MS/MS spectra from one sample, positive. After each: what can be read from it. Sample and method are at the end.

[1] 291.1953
"69.070","17" (C5H9+)
"81.070","30" (C6H9+)
"93.070","13" (C7H9+)
"95.086","35" (C7H11+)
"107.086","16" (C8H11+)
"109.101","28" (C8H13+)
"121.101","15" (C9H13+)
"123.117","14" (C9H15+)
"133.101","14" (C10H13+)
"147.117","14" (C11H15+)
"161.132","14" (C12H17+)
"273.186","19" (C18H25O2+ (loss of H2O))
"273.258","24"
"291.196","100" (C18H27O3+ (precursor))
Interpretation: Ion formula C18H27O3+; adduct and structure open. A better scan would help confirm this. (p = 0.97). Elutes at 5.7 min.

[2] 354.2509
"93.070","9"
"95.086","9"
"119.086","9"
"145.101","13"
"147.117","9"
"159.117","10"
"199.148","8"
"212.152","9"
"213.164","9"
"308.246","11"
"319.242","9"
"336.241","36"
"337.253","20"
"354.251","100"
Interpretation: Ion formula C24H33O2+; adduct and structure open. The selected precursor is its M+1 isotope peak. (p = 0.95). Elutes at 5.6 min.

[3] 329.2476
"67.055","10" (C5H7+)
"81.070","15" (C6H9+)
"93.070","13" (C7H9+)
"95.086","15" (C7H11+)
"105.070","13" (C8H9+)
"117.070","24" (C9H9+)
"119.086","12" (C9H11+)
"131.086","38" (C10H11+)
"133.101","13" (C10H13+)
"145.101","38" (C11H13+)
"159.117","31" (C12H15+)
"173.133","22" (C13H17+)
"187.148","12" (C14H19+)
"329.247","100" (C22H33O2+ (precursor))
Interpretation: Likely the lipid FA 22:5;O (C22H34O3, [M+H-H2O]+). (p = 0.84). Elutes at 5.6 min.

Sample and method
Source given for the study: environmental samples
MS platform: Q Exactive
Preparation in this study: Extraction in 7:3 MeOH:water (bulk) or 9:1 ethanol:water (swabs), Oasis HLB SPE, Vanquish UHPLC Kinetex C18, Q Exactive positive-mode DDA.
Sample metadata: method: C18 reversed-phase, positive mode, Q Exactive DDA
Data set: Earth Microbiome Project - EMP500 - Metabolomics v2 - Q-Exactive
